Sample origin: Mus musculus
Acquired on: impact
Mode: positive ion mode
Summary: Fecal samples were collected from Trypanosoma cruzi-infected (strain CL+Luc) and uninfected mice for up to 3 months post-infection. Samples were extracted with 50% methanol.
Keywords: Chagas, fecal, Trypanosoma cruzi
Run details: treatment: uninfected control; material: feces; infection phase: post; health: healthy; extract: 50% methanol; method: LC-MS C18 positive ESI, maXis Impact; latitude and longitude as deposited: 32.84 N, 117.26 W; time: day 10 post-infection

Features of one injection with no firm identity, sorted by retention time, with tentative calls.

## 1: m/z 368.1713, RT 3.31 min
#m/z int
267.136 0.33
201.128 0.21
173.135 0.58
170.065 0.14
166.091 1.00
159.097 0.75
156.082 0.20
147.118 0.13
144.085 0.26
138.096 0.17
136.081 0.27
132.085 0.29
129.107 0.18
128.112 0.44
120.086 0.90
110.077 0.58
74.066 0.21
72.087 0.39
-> Fragments with one fitting formula: 156.082 C11H10N+, 147.118 C11H15+.

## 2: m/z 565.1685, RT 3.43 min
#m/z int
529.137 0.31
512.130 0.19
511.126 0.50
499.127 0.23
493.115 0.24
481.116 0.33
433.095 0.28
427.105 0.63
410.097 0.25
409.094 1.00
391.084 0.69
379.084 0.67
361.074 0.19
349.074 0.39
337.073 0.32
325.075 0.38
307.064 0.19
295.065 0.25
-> Ranked ion formulas (unconfirmed): C28H30NaO11+ (score 0.13, explains 95%).

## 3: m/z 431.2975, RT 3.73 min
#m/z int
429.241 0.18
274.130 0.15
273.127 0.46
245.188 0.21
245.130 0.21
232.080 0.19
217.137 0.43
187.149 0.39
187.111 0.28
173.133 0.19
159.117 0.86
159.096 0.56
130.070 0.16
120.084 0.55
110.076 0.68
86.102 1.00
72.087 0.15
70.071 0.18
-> No confident match or formula.

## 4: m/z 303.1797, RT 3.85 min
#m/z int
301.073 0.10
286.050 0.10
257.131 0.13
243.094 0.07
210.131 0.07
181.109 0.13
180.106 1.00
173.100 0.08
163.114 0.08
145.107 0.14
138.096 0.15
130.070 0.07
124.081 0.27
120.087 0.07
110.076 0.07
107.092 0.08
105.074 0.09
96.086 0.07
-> Ion formula probably C11H23N6O4+. The call may need more than this one scan. Much of the strong signal is not assigned to this ion.

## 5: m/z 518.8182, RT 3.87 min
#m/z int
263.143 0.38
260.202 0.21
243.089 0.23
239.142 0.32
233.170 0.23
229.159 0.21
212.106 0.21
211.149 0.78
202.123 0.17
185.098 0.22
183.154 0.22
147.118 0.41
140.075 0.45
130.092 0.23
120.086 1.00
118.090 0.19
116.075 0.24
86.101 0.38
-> No confident match or formula.

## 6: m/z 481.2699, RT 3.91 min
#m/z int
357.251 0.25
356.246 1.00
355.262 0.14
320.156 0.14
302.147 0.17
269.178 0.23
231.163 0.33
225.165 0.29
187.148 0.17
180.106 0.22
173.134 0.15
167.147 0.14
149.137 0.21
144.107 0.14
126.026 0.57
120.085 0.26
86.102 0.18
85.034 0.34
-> Fragments with one fitting formula: 173.134 C13H17+.

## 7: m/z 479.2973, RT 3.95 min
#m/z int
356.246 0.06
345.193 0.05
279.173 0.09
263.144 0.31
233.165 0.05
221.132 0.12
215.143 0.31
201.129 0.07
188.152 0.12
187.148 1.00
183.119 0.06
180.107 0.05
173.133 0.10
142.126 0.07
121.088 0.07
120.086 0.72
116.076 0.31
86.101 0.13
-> Ranked ion formulas (unconfirmed): C26H43N2O4S+ (score 0.09, explains 84%).

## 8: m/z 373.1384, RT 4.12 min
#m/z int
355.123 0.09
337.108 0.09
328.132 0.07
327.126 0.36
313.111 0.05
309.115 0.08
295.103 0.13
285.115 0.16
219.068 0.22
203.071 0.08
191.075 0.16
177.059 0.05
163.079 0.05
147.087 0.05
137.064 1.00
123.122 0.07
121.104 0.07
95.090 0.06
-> Likely calcium adduct ion: CaC12H29O10+. Confidence 0.51.

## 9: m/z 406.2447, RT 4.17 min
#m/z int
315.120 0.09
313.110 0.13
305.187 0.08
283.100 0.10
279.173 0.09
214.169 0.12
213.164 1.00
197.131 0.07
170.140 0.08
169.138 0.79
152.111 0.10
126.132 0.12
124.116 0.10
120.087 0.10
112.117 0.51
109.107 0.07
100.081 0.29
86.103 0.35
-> Ion formula probably C17H37NNaO8+. This ion alone may not settle the call. Much of the strong signal is not assigned to this ion.

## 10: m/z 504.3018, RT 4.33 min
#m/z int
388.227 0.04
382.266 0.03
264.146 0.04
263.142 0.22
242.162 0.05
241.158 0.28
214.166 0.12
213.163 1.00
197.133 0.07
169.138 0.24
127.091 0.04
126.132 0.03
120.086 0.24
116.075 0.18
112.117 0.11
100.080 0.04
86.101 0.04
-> Assigned ions: 263.142 C19H19O+, 241.158 C17H21O+, 213.163 C16H21+, 120.086 C5H14NS+. Ion formula probably C25H46NO7S+. Confidence 0.51.

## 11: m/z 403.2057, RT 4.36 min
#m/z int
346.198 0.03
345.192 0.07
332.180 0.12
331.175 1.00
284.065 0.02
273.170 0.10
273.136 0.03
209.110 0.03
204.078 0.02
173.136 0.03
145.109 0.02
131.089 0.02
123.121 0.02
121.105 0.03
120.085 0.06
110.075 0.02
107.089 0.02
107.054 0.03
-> Ranked ion formulas (unconfirmed): C22H31N2O3S+ (score 0.14, explains 80%).

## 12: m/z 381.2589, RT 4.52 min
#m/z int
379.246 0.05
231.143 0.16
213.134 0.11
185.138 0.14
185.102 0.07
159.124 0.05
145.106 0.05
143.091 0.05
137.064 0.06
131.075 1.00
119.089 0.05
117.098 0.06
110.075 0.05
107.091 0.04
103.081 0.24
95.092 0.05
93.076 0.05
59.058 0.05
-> Ranked ion formulas (unconfirmed): C21H37N2O2S+ (score 0.12, explains 53%).

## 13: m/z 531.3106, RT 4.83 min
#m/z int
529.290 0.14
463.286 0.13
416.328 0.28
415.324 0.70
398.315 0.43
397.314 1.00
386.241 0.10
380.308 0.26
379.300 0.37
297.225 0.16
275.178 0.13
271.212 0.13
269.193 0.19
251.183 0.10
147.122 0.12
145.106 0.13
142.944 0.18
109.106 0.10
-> Ion formula probably C27H48O8P+. This scan alone may not settle the call.

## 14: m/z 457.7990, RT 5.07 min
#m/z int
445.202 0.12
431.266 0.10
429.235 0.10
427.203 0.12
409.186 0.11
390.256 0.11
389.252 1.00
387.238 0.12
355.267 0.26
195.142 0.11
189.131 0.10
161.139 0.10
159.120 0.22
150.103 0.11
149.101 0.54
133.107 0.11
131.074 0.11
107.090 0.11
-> No annotation.

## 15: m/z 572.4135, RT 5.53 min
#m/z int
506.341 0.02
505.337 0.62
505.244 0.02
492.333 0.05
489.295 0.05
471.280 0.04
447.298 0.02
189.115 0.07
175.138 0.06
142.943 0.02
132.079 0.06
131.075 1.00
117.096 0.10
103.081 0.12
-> Ion formula probably C31H58NO8+. The call may need more than this one scan. Confidence 0.59.

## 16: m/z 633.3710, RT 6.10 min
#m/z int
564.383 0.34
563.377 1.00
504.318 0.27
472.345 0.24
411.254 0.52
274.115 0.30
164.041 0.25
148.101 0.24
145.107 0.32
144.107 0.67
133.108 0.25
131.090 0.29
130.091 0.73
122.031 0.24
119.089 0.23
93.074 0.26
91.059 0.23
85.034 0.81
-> Not annotated.

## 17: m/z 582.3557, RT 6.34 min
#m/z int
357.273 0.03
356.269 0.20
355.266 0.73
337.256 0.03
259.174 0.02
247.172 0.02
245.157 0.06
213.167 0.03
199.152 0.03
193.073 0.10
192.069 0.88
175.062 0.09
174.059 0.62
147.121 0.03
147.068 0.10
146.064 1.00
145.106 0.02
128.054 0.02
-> Ion formula probably C30H50N3O6S+. The selected precursor is its M+2 isotope peak. Confidence 0.58.

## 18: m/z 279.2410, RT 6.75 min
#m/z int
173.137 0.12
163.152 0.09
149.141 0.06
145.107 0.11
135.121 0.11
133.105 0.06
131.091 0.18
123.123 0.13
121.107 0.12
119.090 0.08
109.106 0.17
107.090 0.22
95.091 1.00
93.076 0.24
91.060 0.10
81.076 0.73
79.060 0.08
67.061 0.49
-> Fragments with one fitting formula: 149.141 C5H17N4O+.

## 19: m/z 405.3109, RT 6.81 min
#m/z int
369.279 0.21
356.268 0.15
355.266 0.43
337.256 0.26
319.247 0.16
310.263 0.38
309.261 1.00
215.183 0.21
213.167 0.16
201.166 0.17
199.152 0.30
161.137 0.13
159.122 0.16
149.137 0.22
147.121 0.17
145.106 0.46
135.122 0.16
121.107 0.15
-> Ion formula probably C27H42NaO+. This ion alone may not settle the call. Much of the strong signal is not assigned to this ion.

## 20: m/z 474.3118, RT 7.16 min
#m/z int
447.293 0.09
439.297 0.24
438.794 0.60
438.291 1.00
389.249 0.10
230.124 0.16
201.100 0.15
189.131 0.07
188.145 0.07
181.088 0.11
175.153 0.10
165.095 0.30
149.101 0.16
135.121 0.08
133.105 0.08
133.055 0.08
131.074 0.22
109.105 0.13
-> Precursor loses 2 H2O to 438.291.

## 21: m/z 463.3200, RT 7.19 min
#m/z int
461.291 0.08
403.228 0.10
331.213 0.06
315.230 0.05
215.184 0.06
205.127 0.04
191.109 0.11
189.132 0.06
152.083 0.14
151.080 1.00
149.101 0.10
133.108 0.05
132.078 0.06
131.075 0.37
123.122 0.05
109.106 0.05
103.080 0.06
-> Ion formula probably C24H48O6P+. This ion alone may not settle the call. Much of the strong signal is not assigned to this ion.

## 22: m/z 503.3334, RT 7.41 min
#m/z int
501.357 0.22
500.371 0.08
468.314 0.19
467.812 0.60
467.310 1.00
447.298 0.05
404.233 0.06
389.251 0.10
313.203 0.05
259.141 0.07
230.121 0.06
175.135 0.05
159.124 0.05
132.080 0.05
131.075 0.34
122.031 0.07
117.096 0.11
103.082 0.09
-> Precursor loses 2 H2O to 467.310. Fragments with one fitting formula: 159.124 C6H15N4O+.

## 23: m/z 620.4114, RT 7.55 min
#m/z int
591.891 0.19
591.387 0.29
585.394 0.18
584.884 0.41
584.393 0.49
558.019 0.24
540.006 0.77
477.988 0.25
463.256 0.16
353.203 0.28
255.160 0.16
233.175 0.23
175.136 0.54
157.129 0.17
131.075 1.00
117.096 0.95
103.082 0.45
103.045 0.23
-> Precursor loses 2 H2O to 584.393.

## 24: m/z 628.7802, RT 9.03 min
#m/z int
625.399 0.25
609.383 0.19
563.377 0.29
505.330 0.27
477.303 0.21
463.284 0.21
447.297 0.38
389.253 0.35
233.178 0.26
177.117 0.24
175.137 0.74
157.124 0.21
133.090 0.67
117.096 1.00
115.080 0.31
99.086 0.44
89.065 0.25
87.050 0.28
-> Reads as siloxane background ion. This scan alone may not settle the call. Confidence 0.93.

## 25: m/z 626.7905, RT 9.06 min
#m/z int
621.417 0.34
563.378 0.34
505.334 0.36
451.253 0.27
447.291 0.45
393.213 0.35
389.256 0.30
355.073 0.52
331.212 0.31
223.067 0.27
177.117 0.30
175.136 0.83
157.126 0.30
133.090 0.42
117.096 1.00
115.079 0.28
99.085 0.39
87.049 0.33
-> Reads as siloxane background ion. This scan alone may not settle the call. Confidence 0.93.
